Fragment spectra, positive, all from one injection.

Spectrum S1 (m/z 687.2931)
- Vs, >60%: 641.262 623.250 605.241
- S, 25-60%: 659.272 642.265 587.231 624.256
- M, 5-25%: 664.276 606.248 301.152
Unassigned. Retention 329 s.

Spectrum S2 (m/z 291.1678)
- Vs, >60%: 166.086 [C9H12NO2+]
- M, 5-25%: 289.125 235.123 167.088 280.118 236.131 130.065 [C9H8N+] 164.070 [C9H10NO2+] 107.081 [C3H11N2O2+] 106.064 [C7H8N+]
Tentative composition C16H23N2O3+. Confidence 0.59. Retention 332 s.

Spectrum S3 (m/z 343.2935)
- Vs, >60%: 240.231 [C15H30NO+]
- S, 25-60%: 162.112 [C7H16NO3+]
- M, 5-25%: 124.076 [C7H10NO+] 123.080 163.116 105.032 [C7H5O+] 241.231 180.100 [C10H14NO2+] 95.086 [C7H11+] 109.100 [C8H13+]
Tentative composition C19H39N2O3+. Confidence 0.58. Retention 343 s.

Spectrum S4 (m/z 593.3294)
- Vs, >60%: 180.101 [C10H14NO2+]
- S, 25-60%: 303.169
- M, 5-25%: 343.164 344.170 468.247 [C26H34N3O5+] 181.104 304.172 124.075 [C7H10NO+]
- W, <5%: 469.250 345.173
Tentatively Urobilinogen, CCC1=C(C)C(Cc2[nH]c(Cc3[nH]c(CC4NC(=O)C(C)=C4CC)c(C)c3CCC(=O)O)c(CCC(=O)O)c2C)NC1=O (C33H44N4O6, [M+H]+). Class: Tetrapyrroles and derivatives. Confidence 0.65. Retention 344 s.
Structure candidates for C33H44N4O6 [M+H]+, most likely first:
Urobilinogen, CCC1=C(C)C(Cc2[nH]c(Cc3[nH]c(CC4NC(=O)C(C)=C4CC)c(C)c3CCC(=O)O)c(CCC(=O)O)c2C)NC1=O 0.65
CCC1=C(C)C(Cc2[nH]c(Cc3[nH]c(CC4NC(=O)C(CC)=C4C)c(C)c3CCC(=O)O)c(CCC(=O)O)c2C)NC1=O 0.06
none of these 0.29

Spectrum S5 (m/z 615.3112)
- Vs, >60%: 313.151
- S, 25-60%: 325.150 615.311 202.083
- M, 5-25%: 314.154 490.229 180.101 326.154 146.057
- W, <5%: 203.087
Tentatively Urobilinogen, CCC1=C(C)C(Cc2[nH]c(Cc3[nH]c(CC4NC(=O)C(C)=C4CC)c(C)c3CCC(=O)O)c(CCC(=O)O)c2C)NC1=O (C33H44N4O6, [M+Na]+). Confidence 0.56. Retention 344 s.
Structure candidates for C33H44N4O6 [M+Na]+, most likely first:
Urobilinogen, CCC1=C(C)C(Cc2[nH]c(Cc3[nH]c(CC4NC(=O)C(C)=C4CC)c(C)c3CCC(=O)O)c(CCC(=O)O)c2C)NC1=O 0.56
CCC1=C(C)C(Cc2[nH]c(Cc3[nH]c(CC4NC(=O)C(CC)=C4C)c(C)c3CCC(=O)O)c(CCC(=O)O)c2C)NC1=O 0.16
none of these 0.28

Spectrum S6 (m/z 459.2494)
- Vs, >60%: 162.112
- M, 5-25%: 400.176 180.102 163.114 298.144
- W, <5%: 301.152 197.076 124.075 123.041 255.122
Neutral losses: C3H9N to 400.176. Tentative formulas, best first: C25H35N2O6+ 0.12. Retention 345 s.

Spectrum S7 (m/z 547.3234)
- Vs, >60%: 180.101 [C10H14NO2+]
- S, 25-60%: 303.169 [C17H23N2O3+]
- M, 5-25%: 257.163 297.159 422.242 [C25H32N3O3+] 134.096 [C9H12N+] 181.105 124.075 [C7H10NO+] 298.164 304.171
Tentative composition C32H43N4O4+. Confidence 0.58. Retention 345 s.

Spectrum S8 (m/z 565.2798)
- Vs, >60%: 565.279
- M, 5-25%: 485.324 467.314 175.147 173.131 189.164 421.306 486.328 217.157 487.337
Neutral losses: SO3 to 485.324. Retention 347 s.

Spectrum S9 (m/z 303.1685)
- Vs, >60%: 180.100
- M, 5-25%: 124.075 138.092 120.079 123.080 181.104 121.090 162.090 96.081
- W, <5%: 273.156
Composition C17H23N2O3+; not identified further. Some main peaks are unassigned, so the spectrum may be mixed. Retention 348 s.

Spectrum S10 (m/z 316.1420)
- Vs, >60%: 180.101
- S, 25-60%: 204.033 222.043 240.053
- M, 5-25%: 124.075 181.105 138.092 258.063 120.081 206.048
Probably not a sample metabolite as such: calcium adduct ion, CaC13H26NO5+. Confidence 0.51. Retention 349 s.

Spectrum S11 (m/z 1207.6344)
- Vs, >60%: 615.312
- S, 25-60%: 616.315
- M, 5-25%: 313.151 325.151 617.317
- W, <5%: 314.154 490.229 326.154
Composition C66H88N8NaO12+; not identified further. Some main peaks are unassigned, so the spectrum may be mixed. Retention 349 s.

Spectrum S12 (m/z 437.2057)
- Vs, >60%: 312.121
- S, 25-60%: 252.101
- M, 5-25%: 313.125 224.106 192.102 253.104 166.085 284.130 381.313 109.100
Tentative formulas, best first: C25H29N2O5+ 0.11. Retention 352 s.

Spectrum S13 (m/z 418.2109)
- Vs, >60%: 130.065 [C9H8N+] 289.153 [C16H21N2O3+]
- S, 25-60%: 229.133 [C14H17N2O+] 301.154 [C17H21N2O3+]
- M, 5-25%: 290.157 131.068 230.135
- W, <5%: 273.160 [C16H21N2O2+] 302.158 152.070
C25H28N3O3+; most likely C25H27N3O3 as [M+H]+. No structure assigned. Confidence 0.89. Retention 355 s.

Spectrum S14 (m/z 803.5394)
- Vs, >60%: 413.267
- M, 5-25%: 414.268 123.041 [C5H8NaO2+] 197.077 [C8H14NaO4+] 343.166 415.192 180.101 301.156 137.057 [C6H10NaO2+] 209.075
Tentative composition C48H76NaO8+. Confidence 0.74. Retention 358 s.

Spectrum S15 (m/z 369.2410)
- Vs, >60%: 145.101 [C11H13+] 323.236 [C23H31O+]
- S, 25-60%: 197.132 [C15H17+] 239.179 [C18H23+]
- M, 5-25%: 199.148 [C15H19+] 305.225 [C23H29+] 351.231 [C24H31O2+] 159.115 [C12H15+] 209.131 [C16H17+] 211.148 [C16H19+]
Tentative composition C24H33O3+. A better scan would help confirm this. Confidence 0.77. Retention 361 s.

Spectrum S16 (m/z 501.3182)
- Vs, >60%: 501.319 [precursor]
- M, 5-25%: 265.142 [C15H21O4+] 455.317 [C29H43O4+] 437.306 [C29H41O3+] 247.133 [C15H19O3+] 219.138 [C14H19O2+] 173.133 [C13H17+] 189.163 [C14H21+] 123.042 180.102
C30H45O6+; most likely C30H44O6 as [M+H]+. No structure assigned. Class: Prenol lipids. A better scan would help confirm this. Confidence 0.92. Retention 363 s.

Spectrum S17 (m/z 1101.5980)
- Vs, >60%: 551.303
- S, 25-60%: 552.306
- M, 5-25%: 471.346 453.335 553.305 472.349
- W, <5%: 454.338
Tentative composition C60H93O14S2+. Some main peaks are unassigned, so the spectrum may be mixed. Retention 365 s.

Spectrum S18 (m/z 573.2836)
- Vs, >60%: 475.318 [C30H44NaO3+] 493.328 [C30H46NaO4+] 453.335 [C28H46NaO3+]
- S, 25-60%: 476.320 454.339
- M, 5-25%: 494.333 407.332 477.325
- W, <5%: 495.337 455.345
C30H46NaO7S+; most likely C30H46O7S as [M+Na]+. No structure assigned. Confidence 0.89. Retention 366 s.

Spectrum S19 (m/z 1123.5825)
- Vs, >60%: 475.318 493.328
- S, 25-60%: 476.320 494.331
- M, 5-25%: 945.656 [C58H89O10+] 453.334 511.341 946.654 454.342 551.301
C60H92NaO14S2+; most likely C30H46O7S as [2M+Na]+. No structure assigned. Another ion of the same compound would help confirm this. Confidence 0.80. Retention 371 s.

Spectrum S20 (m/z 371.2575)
- Vs, >60%: 147.117 [C11H15+] 325.252 [C23H33O+]
- S, 25-60%: 145.101 [C11H13+] 199.148 [C15H19+]
- M, 5-25%: 213.163 [C16H21+] 307.241 [C23H31+] 197.132 [C15H17+] 159.117 [C12H15+] 211.148 [C16H19+] 161.133 [C12H17+]
Composition C24H35O3+; not identified further. A better scan would help confirm this. Confidence 0.94. Retention 372 s.

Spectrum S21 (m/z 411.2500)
- Vs, >60%: 411.250 [precursor]
- W, <5%: 147.116 215.177 309.261 [C23H33+] 123.078 355.261 145.101 [C11H13+] 201.162 325.251 [C21H34NaO+] 409.205
C24H36NaO4+; most likely C24H36O4 as [M+Na]+. No structure assigned. Class: Steroids and steroid derivatives. A better scan would help confirm this. Confidence 0.91. Retention 372 s.
Structure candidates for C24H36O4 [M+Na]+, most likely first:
3,12-Diketocholanic acid, CC(CCC(=O)O)C1CCC2C3CCC4CC(=O)CCC4(C)C3CC(=O)C12C 0.40
7alpha-hydroxy-3-oxochol-4-en-24-oate, CC(CCC(=O)O)C1CCC2C3C(O)CC4=CC(=O)CCC4(C)C3CCC12C 0.20
3,6-Diketocholanic acid, CC(CCC(=O)O)C1CCC2C3CC(=O)C4CC(=O)CCC4(C)C3CCC12C 0.07
none of these 0.33

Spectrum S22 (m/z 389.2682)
- Vs, >60%: 147.117 [C11H15+] 325.252 [C23H33O+] 145.101 [C11H13+]
- S, 25-60%: 309.257 [C23H33+] 213.164 [C16H21+] 199.148 [C15H19+] 353.247 [C24H33O2+] 307.242 [C23H31+] 355.263 159.117 [C12H15+]
Composition C24H37O4+; not identified further. A better scan would help confirm this. Confidence 0.98. Retention 373 s.

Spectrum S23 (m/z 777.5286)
- Vs, >60%: 373.272 [C24H37O3+] 371.258 [C24H35O3+] 355.263 [C24H35O2+]
- S, 25-60%: 353.247 [C24H33O2+] 309.258 [C23H33+] 391.285 [C24H39O4+] 551.302 [C33H43O7+] 372.260 335.240
- M, 5-25%: 197.079 [C10H13O4+]
Tentative composition C48H73O8+. A better scan would help confirm this. Confidence 0.85. Retention 377 s.

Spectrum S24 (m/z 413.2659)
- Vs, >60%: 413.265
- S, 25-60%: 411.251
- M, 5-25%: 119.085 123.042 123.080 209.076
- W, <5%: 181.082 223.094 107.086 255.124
Tentative composition C24H38NaO4+. Retention 378 s.

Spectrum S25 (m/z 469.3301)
- Vs, >60%: 469.331 [precursor] 451.319 [C30H43O3+]
- M, 5-25%: 452.323 439.320 [C29H43O3+] 189.164 [C14H21+] 235.171 [C15H23O2+] 121.103 [C9H13+] 175.150 [C13H19+] 147.116 [C11H15+] 161.133 [C12H17+]
Tentatively 3-oxoglycyrrhetinic acid, CC1(C(=O)O)CCC2(C)CCC3(C)C(=CC(=O)C4C5(C)CCC(=O)C(C)(C)C5CCC43C)C2C1 or a related isomer (C30H44O4, [M+H]+). Confidence 0.64. Retention 382 s.
Structure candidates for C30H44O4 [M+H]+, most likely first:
3-oxoglycyrrhetinic acid, CC1(C(=O)O)CCC2(C)CCC3(C)C(=CC(=O)C4C5(C)CCC(=O)C(C)(C)C5CCC43C)C2C1 0.21
none of these 0.79

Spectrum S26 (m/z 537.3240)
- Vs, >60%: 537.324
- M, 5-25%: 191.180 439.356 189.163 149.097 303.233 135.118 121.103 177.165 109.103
By mass alone: 135.118 C10H15+, 121.103 C9H13+, 109.103 C8H13+. Retention 384 s.

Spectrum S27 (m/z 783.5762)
- Vs, >60%: 357.279 [C24H37O2+]
- S, 25-60%: 355.263 [C24H35O2+] 358.282
- M, 5-25%: 373.274 [C24H37O3+] 337.253 [C24H33O+] 356.266 339.269 [C24H35O+]
- W, <5%: 374.277 215.181 359.285
Tentatively CC(CCC(=O)O)C1CCC2C3C(O)CC4CC(OC(=O)CCC(C)C5CCC6C7C(O)CC8CC(O)CCC8(C)C7CC(O)C56C)CCC4(C)C3CCC12C or a related isomer (C48H78O8, [M+H]+). Confidence 0.52. Retention 389 s.
Structure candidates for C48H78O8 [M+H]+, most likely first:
CC(CCC(=O)O)C1CCC2C3C(O)CC4CC(OC(=O)CCC(C)C5CCC6C7C(O)CC8CC(O)CCC8(C)C7CC(O)C56C)CCC4(C)C3CCC12C 0.24
CC(CCC(=O)OC1CCC2(C)C(C1)CC(O)C1C2CC(O)C2(C)C(C(C)CCC(=O)O)CCC12)C1CCC2C3CCC4CC(O)CCC4(C)C3CC(O)C12C 0.10
CC(CCC(=O)OC1CCC2(C)C(C1)CC(O)C1C2CC(O)C2(C)C(C(C)CCC(=O)O)CCC12)C1CCC2C3C(O)CC4CC(O)CCC4(C)C3CCC12C 0.07
none of these 0.59

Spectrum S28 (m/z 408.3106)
- Vs, >60%: 355.263 [C24H35O2+]
- S, 25-60%: 337.252 [C24H33O+] 357.278
- M, 5-25%: 356.264 373.272 [C24H37O3+] 213.165 [C16H21+] 338.258 147.117 [C11H15+] 319.241 [C24H31+] 161.133 [C12H17+]
Tentatively 7alpha-hydroxy-3-oxo-5beta-cholan-24-oate, CC(CCC(=O)O)C1CCC2C3C(O)CC4CC(=O)CCC4(C)C3CCC12C or a related isomer (C24H38O4, [M+NH4]+). Confidence 0.67. Retention 389 s.
Structure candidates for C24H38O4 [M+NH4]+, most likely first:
7alpha-hydroxy-3-oxo-5beta-cholan-24-oate, CC(CCC(=O)O)C1CCC2C3C(O)CC4CC(=O)CCC4(C)C3CCC12C 0.41
12alpha-hydroxy-3-oxo-5beta-cholan-24-oate, CC(CCC(=O)O)C1CCC2C3CCC4CC(=O)CCC4(C)C3CC(O)C12C 0.24
3beta-Hydroxy-11-oxo-5beta-cholan-24-oic Acid, CC(CCC(=O)O)C1CCC2C3CCC4CC(O)CCC4(C)C3C(=O)CC12C 0.06
CC(CCC(=O)O)C1CCC2C3CC(=O)C4CC(O)CCC4(C)C3CCC12C 0.05
none of these 0.24

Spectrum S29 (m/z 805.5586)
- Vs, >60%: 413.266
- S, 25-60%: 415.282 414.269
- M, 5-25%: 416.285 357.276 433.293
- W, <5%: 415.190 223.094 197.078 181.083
Tentatively CC(CCC(=O)O)C1CCC2C3C(O)CC4CC(OC(=O)CCC(C)C5CCC6C7C(O)CC8CC(O)CCC8(C)C7CC(O)C56C)CCC4(C)C3CCC12C or a related isomer (C48H78O8, [M+Na]+). Another ion of the same compound would help confirm this. Confidence 0.51. Retention 390 s.

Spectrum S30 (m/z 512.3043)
- Vs, >60%: 151.075 [C9H11O2+]
- M, 5-25%: 126.022 [C2H8NO3S+] 191.108 152.080 175.112 [C12H15O+] 387.291 123.082
- W, <5%: 189.129 205.124 177.091
C27H46NO6S+; most likely C27H45NO6S as [M+H]+. No structure assigned. Confidence 0.82. Retention 397 s.
Structure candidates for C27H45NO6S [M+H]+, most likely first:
Cc1c(O)cc2c(c1C)OC(C)(CCCC(C)CCCC(C)CCC(=O)NCCS(=O)(=O)O)CC2 (in silico) 0.17
none of these 0.83

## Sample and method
Organism: Homo sapiens
Acquired on: maXis
Preparation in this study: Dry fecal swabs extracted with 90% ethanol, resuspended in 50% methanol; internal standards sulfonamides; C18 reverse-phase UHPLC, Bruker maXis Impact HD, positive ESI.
Run details: material: feces (swab extract); method: C18 RP-UHPLC, positive ESI, Bruker maXis Impact HD; extract: 90% ethanol, resuspended in 50% methanol
Title: feeding study
